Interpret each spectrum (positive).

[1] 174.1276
strong (>30%): 174.128 [C12H16N+ (precursor)]
medium (5-30%): 88.022 118.065 [C8H8N+ (C4H8 lost)] 132.081 [C9H10N+ (C3H6 lost)] 145.089 [C10H11N+•] 158.097 [C11H12N+ (CH4 lost)] 159.104 [C11H13N+•]
weak (<5%): 65.963
Annotation: Likely 2,2,4-Trimethyl-1,2-dihydroquinoline, CC1=CC(C)(C)Nc2ccccc21 (C12H15N, [M+H]+). It comes off at 1073 s.
Structure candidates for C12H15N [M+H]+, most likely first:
2,2,4-Trimethyl-1,2-dihydroquinoline, CC1=CC(C)(C)Nc2ccccc21: 0.83
something else: 0.17

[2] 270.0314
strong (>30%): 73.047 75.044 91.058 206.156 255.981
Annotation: Reads as aluminium adduct ion (AlC7H14NO6Cl+). It comes off at 1074 s.

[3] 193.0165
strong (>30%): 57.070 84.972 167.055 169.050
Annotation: Reads as siloxane background ion. A better scan would help confirm this. It comes off at 1074 s.

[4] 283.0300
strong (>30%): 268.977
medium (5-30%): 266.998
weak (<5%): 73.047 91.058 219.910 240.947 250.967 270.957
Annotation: Reads as inorganic or metal-containing ion. It comes off at 1074 s.

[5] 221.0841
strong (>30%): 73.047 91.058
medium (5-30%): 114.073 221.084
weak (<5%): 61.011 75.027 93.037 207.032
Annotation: Reads as metal adduct ion. It comes off at 1075 s.

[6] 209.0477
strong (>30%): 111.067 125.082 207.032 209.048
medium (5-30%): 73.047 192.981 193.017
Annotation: Small ions: 111.067 C4H7N4+. It comes off at 1077 s.

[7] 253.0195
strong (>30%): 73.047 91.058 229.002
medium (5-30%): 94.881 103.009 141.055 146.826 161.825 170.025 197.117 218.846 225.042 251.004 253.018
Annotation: Reads as iron adduct ion (FeC7H17O4S+). It comes off at 1077 s.

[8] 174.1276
strong (>30%): 174.128 [C12H16N+ (precursor)]
medium (5-30%): 88.022 118.065 [C8H8N+ (C4H8 lost)] 132.081 [C9H10N+ (C3H6 lost)] 145.088 [C10H11N+•] 158.096 [C11H12N+ (CH4 lost)] 159.104 [C11H13N+•]
weak (<5%): 127.019
Annotation: Likely 2,2,4-Trimethyl-1,2-dihydroquinoline, CC1=CC(C)(C)Nc2ccccc21 (C12H15N, [M+H]+). It comes off at 1079 s.
Structure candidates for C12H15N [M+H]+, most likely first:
2,2,4-Trimethyl-1,2-dihydroquinoline, CC1=CC(C)(C)Nc2ccccc21: 0.83
something else: 0.17

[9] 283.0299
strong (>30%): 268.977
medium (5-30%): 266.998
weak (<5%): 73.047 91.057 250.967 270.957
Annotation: Reads as inorganic or metal-containing ion. It comes off at 1080 s.

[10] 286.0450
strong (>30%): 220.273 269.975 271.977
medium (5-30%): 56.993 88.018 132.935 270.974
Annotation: Reads as inorganic or metal-containing ion. A better scan would help confirm this. It comes off at 1080 s.

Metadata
Organism or sample type: Synechococcus elongatus
Mass spectrometer: Q Exactive HF
Preparation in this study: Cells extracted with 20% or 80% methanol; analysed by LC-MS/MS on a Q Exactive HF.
Sample: extract: 20% methanol; genotype: cutA knockout; strain: PCC 7942
Dataset: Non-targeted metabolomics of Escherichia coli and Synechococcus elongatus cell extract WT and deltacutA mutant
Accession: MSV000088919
